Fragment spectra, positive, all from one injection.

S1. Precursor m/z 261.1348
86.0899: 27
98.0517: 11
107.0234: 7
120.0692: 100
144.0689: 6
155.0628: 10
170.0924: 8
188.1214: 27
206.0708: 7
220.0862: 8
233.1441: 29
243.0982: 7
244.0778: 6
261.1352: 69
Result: Tentative formulas, best first: C13H17N4O2+ 0.12. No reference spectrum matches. Retention time: 172 s.

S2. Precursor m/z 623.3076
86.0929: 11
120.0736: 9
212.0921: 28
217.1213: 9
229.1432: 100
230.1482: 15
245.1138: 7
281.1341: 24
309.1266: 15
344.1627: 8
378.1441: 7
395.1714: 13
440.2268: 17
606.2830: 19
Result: Losses from the precursor: NH3 to 606.2830. Tentative formulas, best first: C33H43N4O8+ 0.30. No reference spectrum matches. Retention time: 173 s.

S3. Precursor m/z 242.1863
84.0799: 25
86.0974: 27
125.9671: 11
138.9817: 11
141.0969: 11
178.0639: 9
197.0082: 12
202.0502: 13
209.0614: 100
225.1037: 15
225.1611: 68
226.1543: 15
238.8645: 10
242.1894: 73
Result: Losses from the precursor: NH3 to 225.1611. Low-mass fragments fit 86.0974 C5H12N+, 84.0799 C5H10N+. No confident formula. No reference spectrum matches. Retention time: 222 s.

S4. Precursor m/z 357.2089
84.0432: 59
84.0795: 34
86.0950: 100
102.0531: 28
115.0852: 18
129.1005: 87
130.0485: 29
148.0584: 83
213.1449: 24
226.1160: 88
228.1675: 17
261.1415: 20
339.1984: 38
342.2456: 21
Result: Losses from the precursor: H2O to 339.1984, C5H7NO3 to 228.1675. Ion C16H29N4O5+, likely [M+H]+ of C16H28N4O5; structure open. Estimated probability 0.87. Retention time: 135 s.

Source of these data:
Source given for the study: Escherichia coli
Acquired on: maXis 4G
Preparation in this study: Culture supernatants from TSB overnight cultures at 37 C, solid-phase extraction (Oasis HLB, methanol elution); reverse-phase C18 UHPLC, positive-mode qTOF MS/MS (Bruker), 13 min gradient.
Medium: tryptic soy broth
Extract: solid-phase extraction, methanol eluate
Material: culture supernatant
Title: AMG Bloom Attack
